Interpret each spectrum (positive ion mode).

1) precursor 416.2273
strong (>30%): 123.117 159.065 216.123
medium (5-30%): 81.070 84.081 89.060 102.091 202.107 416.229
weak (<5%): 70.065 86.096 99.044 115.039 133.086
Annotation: Likely formula C20H33NO8 ([M+H]+, ion C20H34NO8+). (p = 0.80). Retention 157 s.
Assigned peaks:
  81.070 C6H9+
  84.081 C5H10N+
  89.060 C4H9O2+
  102.091 C5H12NO+
  123.117 C9H15+
  159.065 C7H11O4+
  202.107 C9H16NO4+
  216.123 C10H18NO4+
  416.229 C20H34NO8+ precursor
Candidates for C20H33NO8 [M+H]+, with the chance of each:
  COC(=O)CCC(=O)OCCN1C(C)(C)CC(OC(=O)CCC(=O)O)CC1(C)C (in silico): 0.13
  not listed: 0.87

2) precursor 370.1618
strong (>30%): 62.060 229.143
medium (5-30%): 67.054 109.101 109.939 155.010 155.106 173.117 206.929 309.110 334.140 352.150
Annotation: Tentatively the lipid LPE 9:1;O (C14H28NO8P, [M+H]+). (p = 0.64). Retention 158 s.
Assigned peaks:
  62.060 C2H8NO+
  67.054 C5H7+
  109.101 C8H13+
  155.010 C3H8O5P+
  155.106 C9H15O2+
  173.117 C9H17O3+
  229.143 C12H21O4+
  309.110 C12H22O7P+
  334.140 C14H25NO6P+

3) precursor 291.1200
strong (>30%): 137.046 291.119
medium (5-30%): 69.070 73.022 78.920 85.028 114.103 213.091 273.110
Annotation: Ion formula probably C14H20NaO5+. Another ion of the same compound would help confirm this. Retention 158 s.

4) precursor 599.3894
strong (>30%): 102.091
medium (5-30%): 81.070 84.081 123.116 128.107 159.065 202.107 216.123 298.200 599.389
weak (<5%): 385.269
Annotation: By mass alone: 128.107 C7H14NO+, 123.116 C9H15+, 102.091 C5H12NO+, 84.081 C5H10N+, 81.070 C6H9+. Formula candidates: C31H55N2O9+, score 0.41. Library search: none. Retention 159 s.

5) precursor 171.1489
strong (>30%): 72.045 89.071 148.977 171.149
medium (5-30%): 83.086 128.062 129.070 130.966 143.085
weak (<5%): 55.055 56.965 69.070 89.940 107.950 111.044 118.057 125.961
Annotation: Tentatively 3-Cyclohexyl-1,1-dimethylurea, CN(C)C(=O)NC1CCCCC1 (C9H18N2O, [M+H]+). (p = 0.57). Retention 159 s.
Assigned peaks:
  55.055 C4H7+
  72.045 C3H6NO+
  83.086 C6H11+
  89.071 C3H9N2O+
  171.149 C9H19N2O+ precursor
Candidates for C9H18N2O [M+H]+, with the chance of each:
  3-Cyclohexyl-1,1-dimethylurea, CN(C)C(=O)NC1CCCCC1: 0.57
  not listed: 0.43

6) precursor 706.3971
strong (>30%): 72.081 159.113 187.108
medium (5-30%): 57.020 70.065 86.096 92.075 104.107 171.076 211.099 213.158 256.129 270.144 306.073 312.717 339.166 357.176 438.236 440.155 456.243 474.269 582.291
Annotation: Ion formula probably C30H56N7O12+. This scan alone may not settle the call. (p = 0.73). Retention 159 s.
Assigned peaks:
  70.065 C4H8N+
  72.081 C4H10N+
  86.096 C5H12N+
  104.107 C5H14NO+
  159.113 C7H15N2O2+
  171.076 C7H11N2O3+
  187.108 C8H15N2O3+
  270.144 C12H20N3O4+
  306.073 C14H8N7O2+
  474.269 C23H40NO9+
Candidates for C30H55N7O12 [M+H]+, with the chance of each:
  CC(C)CC(NC(=O)C(NC(=O)C(CO)NC(=O)C(NC(=O)C(NC(=O)C(N)CO)C(C)C)C(C)O)C(C)C)C(=O)NC(C(=O)O)C(C)O (in silico): 0.11
  not listed: 0.89

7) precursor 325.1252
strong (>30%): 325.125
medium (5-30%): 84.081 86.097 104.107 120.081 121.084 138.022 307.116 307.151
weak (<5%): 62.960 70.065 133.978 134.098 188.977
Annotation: Precursor loses H2O to 307.116. By mass alone: 120.081 C8H10N+, 104.107 C5H14NO+, 86.097 C5H12N+, 84.081 C5H10N+, 70.065 C4H8N+. Often a marker: 120.081 (phenylalanine immonium), 104.107 (choline), 86.097 (leucine or isoleucine immonium); isomers are possible. No formula scored well. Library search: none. Retention 159 s.

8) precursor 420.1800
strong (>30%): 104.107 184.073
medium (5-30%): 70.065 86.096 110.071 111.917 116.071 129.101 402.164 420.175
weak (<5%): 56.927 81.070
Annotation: By mass alone: 116.071 C5H10NO2+, 110.071 C5H8N3+, 104.107 C5H14NO+, 86.096 C5H12N+, 70.065 C4H8N+. Often a marker: 104.107 (choline); isomers are possible. No formula scored well. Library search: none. Retention 161 s.

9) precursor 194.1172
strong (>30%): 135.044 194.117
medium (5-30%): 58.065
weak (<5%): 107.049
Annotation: Tentatively (4-carboxyphenyl)methyl-trimethylazanium, C[N+](C)(C)Cc1ccc(C(=O)O)cc1 (C11H16NO2, [M]+). (p = 0.57). Retention 161 s.
Assigned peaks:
  58.065 C3H8N+
  107.049 C7H7O+
  135.044 C8H7O2+
  194.117 C11H16NO2+ precursor
Candidates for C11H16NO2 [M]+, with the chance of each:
  (4-carboxyphenyl)methyl-trimethylazanium, C[N+](C)(C)Cc1ccc(C(=O)O)cc1: 0.57
  (3-carboxyphenyl)methyl-trimethylazanium, C[N+](C)(C)Cc1cccc(C(=O)O)c1: 0.06
  not listed: 0.37

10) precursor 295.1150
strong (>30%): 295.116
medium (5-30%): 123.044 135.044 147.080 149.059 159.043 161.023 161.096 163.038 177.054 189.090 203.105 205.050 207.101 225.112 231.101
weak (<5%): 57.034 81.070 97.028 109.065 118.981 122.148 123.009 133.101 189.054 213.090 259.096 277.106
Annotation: By mass alone: 133.101 C10H13+, 123.044 C7H7O2+, 109.065 C7H9O+, 81.070 C6H9+, 57.034 C3H5O+. Formula candidates: C13H20NaO6+, score 0.14. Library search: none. Retention 162 s.

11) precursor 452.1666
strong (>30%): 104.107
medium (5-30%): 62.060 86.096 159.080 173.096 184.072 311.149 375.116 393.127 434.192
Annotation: Precursor loses C2H8NO4P to 311.149. By mass alone: 104.107 C5H14NO+, 86.096 C5H12N+, 62.060 C2H8NO+. Often a marker: 104.107 (choline); isomers are possible. No formula scored well. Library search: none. Retention 163 s.

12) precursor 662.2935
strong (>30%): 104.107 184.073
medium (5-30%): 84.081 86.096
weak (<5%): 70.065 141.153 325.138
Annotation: By mass alone: 104.107 C5H14NO+, 86.096 C5H12N+, 84.081 C5H10N+. Often a marker: 104.107 (choline); isomers are possible. Formula candidates: C37H44NO10+, score 0.29. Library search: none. Retention 164 s.

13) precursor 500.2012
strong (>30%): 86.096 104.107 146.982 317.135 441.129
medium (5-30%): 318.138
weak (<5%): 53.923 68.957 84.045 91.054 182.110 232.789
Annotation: Precursor loses C3H9N to 441.129. By mass alone: 104.107 C5H14NO+, 86.096 C5H12N+. Often a marker: 104.107 (choline), 86.096 (leucine or isoleucine immonium); isomers are possible. No formula scored well. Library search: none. Retention 167 s.

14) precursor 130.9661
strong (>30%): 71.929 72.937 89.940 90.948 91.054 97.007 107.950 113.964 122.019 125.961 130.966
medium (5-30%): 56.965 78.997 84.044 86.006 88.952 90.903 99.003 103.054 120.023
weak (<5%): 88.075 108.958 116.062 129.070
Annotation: Likely iron adduct ion: FeC2H5NO2+. (p = 0.97). Retention 167 s.

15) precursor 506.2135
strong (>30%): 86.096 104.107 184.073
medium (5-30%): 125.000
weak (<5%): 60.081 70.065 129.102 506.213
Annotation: Formula candidates: C27H33NNaO7+, score 0.54; C22H37NO10P+, score 0.45. Top candidate: [M+Na]+ of C27H33NO7. Assuming C27H33NNaO7+: fragments: 184.073 C10H11NNaO+, 104.107 C5H14NO+, 86.096 C5H12N+, 70.065 C4H8N+. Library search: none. Retention 167 s.

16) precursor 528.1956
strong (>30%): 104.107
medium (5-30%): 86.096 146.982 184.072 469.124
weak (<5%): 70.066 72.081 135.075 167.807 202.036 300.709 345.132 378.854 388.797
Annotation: Precursor loses C3H9N to 469.124. By mass alone: 104.107 C5H14NO+, 86.096 C5H12N+. Often a marker: 104.107 (choline); isomers are possible. Formula candidates: C22H36NNaO10P+, score 0.35. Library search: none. Retention 168 s.

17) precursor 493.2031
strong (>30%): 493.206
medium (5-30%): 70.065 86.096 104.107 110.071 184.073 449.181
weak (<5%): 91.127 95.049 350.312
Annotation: By mass alone: 110.071 C5H8N3+, 104.107 C5H14NO+, 86.096 C5H12N+, 70.065 C4H8N+. Often a marker: 110.071 (histidine immonium), 104.107 (choline), 70.065 (proline immonium); isomers are possible. No formula scored well. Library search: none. Retention 169 s.

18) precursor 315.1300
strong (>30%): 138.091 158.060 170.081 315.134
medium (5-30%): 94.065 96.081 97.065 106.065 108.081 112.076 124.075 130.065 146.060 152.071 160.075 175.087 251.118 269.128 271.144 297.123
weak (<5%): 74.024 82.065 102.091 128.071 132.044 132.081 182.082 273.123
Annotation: By mass alone: 170.081 C8H12NO3+, 152.071 C8H10NO2+, 138.091 C8H12NO+, 132.081 C9H10N+, 130.065 C9H8N+, 124.075 C7H10NO+, 112.076 C6H10NO+, 108.081 C7H10N+, 106.065 C7H8N+, 97.065 C6H9O+, 96.081 C6H10N+, 94.065 C6H8N+. Often a marker: 130.065 (indole methylene); isomers are possible. No formula scored well. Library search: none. Retention 170 s.

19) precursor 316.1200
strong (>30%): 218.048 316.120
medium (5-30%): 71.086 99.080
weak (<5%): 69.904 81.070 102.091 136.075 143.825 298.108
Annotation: Likely formula C17H18ClN3O ([M+H]+, ion C17H19ClN3O+). This scan alone may not settle the call. (p = 0.77). Retention 172 s.
Assigned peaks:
  71.086 C5H11+
  81.070 C6H9+
  99.080 C6H11O+
  102.091 C5H12NO+
  136.075 C8H10NO+
  218.048 C11H9ClN3+
  316.120 C17H19ClN3O+ precursor

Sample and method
Species: Mus musculus
Acquired on: Q Exactive
Preparation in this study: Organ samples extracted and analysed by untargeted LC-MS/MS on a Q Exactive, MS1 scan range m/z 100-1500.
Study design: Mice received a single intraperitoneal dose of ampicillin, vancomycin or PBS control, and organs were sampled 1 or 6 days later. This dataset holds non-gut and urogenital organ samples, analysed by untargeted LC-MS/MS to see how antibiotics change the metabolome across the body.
Sex: female
Title: ABX 3D Mouse Plates 22-28
Accession: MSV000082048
